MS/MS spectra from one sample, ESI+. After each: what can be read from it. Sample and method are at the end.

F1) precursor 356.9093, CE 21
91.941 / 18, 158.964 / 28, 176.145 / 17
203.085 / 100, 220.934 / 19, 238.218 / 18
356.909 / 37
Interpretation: Reads as inorganic or metal-containing ion. Eluted at 22.7 min.

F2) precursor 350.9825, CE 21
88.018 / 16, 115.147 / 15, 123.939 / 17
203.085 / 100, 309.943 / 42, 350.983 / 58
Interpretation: Reads as inorganic or metal-containing ion. A better scan would help confirm this. Eluted at 22.7 min.

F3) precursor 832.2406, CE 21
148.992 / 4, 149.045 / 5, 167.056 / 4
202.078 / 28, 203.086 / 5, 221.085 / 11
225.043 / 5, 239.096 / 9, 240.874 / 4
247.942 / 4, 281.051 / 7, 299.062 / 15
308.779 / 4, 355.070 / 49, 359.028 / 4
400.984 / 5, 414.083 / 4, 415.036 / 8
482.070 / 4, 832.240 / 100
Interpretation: Not annotated. Eluted at 22.9 min.

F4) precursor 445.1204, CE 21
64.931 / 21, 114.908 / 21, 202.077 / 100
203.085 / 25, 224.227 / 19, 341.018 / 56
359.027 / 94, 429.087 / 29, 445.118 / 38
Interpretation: Reads as siloxane background ion. Eluted at 22.9 min.

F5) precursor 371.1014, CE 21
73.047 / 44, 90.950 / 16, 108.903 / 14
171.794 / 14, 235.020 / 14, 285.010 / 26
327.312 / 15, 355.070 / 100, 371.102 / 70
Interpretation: Reads as siloxane background ion. Eluted at 22.9 min.

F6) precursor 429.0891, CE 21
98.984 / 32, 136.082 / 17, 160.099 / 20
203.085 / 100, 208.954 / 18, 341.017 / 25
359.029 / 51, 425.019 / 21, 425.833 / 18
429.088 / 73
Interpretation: Reads as siloxane background ion. A better scan would help confirm this. The spectrum may be mixed. Eluted at 22.9 min.

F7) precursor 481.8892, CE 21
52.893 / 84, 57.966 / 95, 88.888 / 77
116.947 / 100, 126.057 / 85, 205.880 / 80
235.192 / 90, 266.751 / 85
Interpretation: Reads as inorganic or metal-containing ion. Eluted at 22.9 min.

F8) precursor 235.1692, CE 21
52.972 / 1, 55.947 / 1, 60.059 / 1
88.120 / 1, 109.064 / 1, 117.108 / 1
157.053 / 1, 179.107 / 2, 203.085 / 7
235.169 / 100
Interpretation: Ion formula probably C15H23O2+. A better scan would help confirm this. Eluted at 23.0 min.

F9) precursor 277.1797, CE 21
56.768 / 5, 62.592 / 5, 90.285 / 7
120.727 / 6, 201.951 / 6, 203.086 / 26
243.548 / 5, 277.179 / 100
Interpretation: The ion is C17H25O3+. A better scan would help confirm this. Eluted at 23.0 min.

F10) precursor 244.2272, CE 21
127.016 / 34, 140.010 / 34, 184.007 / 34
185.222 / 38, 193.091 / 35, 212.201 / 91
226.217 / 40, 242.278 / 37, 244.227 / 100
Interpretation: Ion formula probably C14H30NO2+. Eluted at 23.0 min.

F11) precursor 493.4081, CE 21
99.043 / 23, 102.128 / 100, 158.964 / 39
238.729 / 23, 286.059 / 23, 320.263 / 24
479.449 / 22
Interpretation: Ion formula probably C30H54NO4+. What was isolated is the M+1 isotope of that ion. Eluted at 23.0 min.

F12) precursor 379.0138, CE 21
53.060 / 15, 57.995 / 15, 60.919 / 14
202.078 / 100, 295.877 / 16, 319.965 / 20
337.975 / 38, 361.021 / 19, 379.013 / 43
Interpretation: Reads as inorganic or metal-containing ion. A better scan would help confirm this. Eluted at 23.1 min.

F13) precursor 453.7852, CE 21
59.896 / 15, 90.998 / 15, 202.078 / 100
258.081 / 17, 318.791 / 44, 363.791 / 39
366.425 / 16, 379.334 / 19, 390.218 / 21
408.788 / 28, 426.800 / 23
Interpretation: Reads as inorganic or metal-containing ion. A better scan would help confirm this. The spectrum may be mixed. Eluted at 23.1 min.

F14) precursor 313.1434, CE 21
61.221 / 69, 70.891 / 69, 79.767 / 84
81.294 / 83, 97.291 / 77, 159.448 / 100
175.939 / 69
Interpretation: Ion formula probably C19H21O4+. A better scan would help confirm this. Much of the strong signal is not assigned to this ion. Eluted at 23.1 min.

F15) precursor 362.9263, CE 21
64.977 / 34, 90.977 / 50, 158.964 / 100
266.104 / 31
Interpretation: Reads as inorganic or metal-containing ion. Eluted at 23.1 min.

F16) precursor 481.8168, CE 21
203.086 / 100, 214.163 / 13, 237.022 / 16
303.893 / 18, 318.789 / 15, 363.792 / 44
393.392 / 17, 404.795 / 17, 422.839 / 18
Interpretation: Reads as inorganic or metal-containing ion. A better scan would help confirm this. The spectrum may be mixed. Eluted at 23.2 min.

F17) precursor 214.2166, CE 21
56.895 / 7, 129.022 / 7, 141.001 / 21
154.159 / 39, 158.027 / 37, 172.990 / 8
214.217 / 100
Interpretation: Ion formula probably C13H28NO+. Eluted at 23.2 min.

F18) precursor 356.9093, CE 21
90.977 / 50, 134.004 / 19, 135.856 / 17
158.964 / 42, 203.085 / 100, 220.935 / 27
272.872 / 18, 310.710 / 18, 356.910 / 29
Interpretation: Reads as inorganic or metal-containing ion. Eluted at 23.2 min.

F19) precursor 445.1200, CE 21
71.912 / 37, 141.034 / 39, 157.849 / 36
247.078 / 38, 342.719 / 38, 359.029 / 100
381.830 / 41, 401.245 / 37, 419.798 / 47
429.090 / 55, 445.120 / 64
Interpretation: Reads as siloxane background ion. A better scan would help confirm this. Eluted at 23.2 min.

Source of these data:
Sample origin: Homo sapiens; human cytomegalovirus
Acquired on: Thermo Orbitrap Exploris 240
Preparation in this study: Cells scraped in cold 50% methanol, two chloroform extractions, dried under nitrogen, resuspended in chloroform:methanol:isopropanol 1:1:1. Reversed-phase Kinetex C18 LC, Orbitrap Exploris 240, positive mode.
Time: 72 hours post infection
Material: cultured primary fibroblast cells
Treatment: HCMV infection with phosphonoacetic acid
Method: positive mode, reversed phase C18
Dose: 100 ug/mL
Strain: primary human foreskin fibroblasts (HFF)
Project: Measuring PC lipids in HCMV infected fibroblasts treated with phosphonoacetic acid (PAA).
